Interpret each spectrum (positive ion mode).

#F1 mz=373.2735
373.274 12 precursor
356.266 11
355.263 100 C24H35O2+
306.836 6
185.132 7 C14H17+
95.085 7 C7H11+
77.921 7
What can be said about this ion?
The ion is C24H37O3+. Likely class: Steroids and steroid derivatives. (p = 1.00). Elutes at 5.0 min.
Possible structures for C24H40O5 [M+H-2H2O]+ (probability): cholic acid, CC(CCC(=O)O)C1CCC2C3C(O)CC4CC(O)CCC4(C)C3CC(O)C12C, p=30%; not listed, p=70%

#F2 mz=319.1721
319.172 100 precursor
301.163 8
254.126 21
242.041 7
175.119 57 C6H15N4O2+
171.204 5
158.092 34 C6H12N3O2+
145.061 6 C5H9N2O3+
117.065 9 C4H9N2O2+
116.071 11 C5H10NO2+
115.087 7 C5H11N2O+
112.086 6 C5H10N3+
70.065 29 C4H8N+
60.056 5
What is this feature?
[M+H]+ of C11H22N6O5; a weak lead is Gly-Ser-Arg, NCC(=O)NC(CO)C(=O)NC(CCCN=C(N)N)C(=O)O or something close to it. (p = 0.53). Elutes at 1.2 min.
Possible structures for C11H22N6O5 [M+H]+ (probability): Gly-Ser-Arg, NCC(=O)NC(CO)C(=O)NC(CCCN=C(N)N)C(=O)O, p=53%; not listed, p=47%

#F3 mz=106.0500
106.050 2 precursor
97.008 20
88.952 4
88.039 19 C3H6NO2+
79.055 4
60.045 100 C2H6NO+
Which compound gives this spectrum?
Likely SERINE, NC(CO)C(=O)O (C3H7NO3, [M+H]+). Likely class: Carboxylic acids and derivatives. (p = 0.86). Elutes at 2.3 min.
Possible structures for C3H7NO3 [M+H]+ (probability): SERINE, NC(CO)C(=O)O, p=86%; not listed, p=14%

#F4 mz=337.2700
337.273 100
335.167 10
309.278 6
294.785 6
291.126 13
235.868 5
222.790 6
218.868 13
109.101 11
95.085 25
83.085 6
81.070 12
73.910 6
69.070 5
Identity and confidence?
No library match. Formula: undetermined. By mass alone: 109.101 C8H13+, 95.085 C7H11+, 83.085 C6H11+, 81.070 C6H9+, 69.070 C5H9+. Elutes at 6.8 min.

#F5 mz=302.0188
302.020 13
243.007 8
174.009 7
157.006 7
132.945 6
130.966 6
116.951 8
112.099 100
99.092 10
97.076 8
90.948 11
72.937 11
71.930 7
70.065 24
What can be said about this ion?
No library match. Formula: undetermined. By mass alone: 99.092 C5H11N2+, 97.076 C5H9N2+, 70.065 C4H8N+. Elutes at 5.1 min.

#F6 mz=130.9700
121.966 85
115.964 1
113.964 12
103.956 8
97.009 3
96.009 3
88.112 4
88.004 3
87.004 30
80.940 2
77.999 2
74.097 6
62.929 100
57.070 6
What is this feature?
Likely inorganic or metal-containing ion. (p = 0.80). Elutes at 11.8 min.

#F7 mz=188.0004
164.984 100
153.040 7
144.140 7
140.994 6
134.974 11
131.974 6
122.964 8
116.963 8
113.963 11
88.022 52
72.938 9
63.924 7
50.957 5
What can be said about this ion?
Likely inorganic or metal-containing ion. (p = 0.80). Elutes at 7.5 min.

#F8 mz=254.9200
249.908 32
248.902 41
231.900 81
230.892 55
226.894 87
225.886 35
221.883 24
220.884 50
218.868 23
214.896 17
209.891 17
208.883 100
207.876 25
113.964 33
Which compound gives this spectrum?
Likely inorganic or metal-containing ion. (p = 0.65). Elutes at 11.9 min.

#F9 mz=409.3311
369.916 9
324.003 11
264.988 28
191.106 13 C12H15O2+
179.107 17 C11H15O2+
177.091 36 C11H13O2+
165.091 37 C10H13O2+
163.075 13 C10H11O2+
151.075 50 C9H11O2+
85.101 56 C6H13+
83.086 9 C6H11+
71.086 100 C5H11+
69.071 9 C5H9+
57.070 88 C4H9+
Which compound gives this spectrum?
Ion formula probably C25H45O4+. (p = 0.68). Elutes at 8.6 min.

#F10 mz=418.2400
418.242 100 precursor
401.213 6 C16H29N6O6+
175.119 25 C6H15N4O2+
158.092 23 C6H12N3O2+
116.071 10 C5H10NO2+
115.087 10 C5H11N2O+
112.087 8 C5H10N3+
72.081 18 C4H10N+
70.065 10 C4H8N+
What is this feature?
Likely formula C16H31N7O6 ([M+H]+, ion C16H32N7O6+). (p = 0.72). Elutes at 1.2 min.

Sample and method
Organism: Rattus norvegicus
Instrument: Q Exactive
Preparation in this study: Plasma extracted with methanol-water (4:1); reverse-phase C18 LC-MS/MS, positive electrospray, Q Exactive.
Sample: method: C18 reverse phase, positive mode, Q Exactive; strain: Sprague-Dawley; treatment: control diet; latitude and longitude as deposited: 40.10 N, 102.50 W; time: day 60; material: blood plasma; light cycle: circadian disruption; extract: methanol-water (4:1)
Dataset: ONR Primary - Rat - plasma
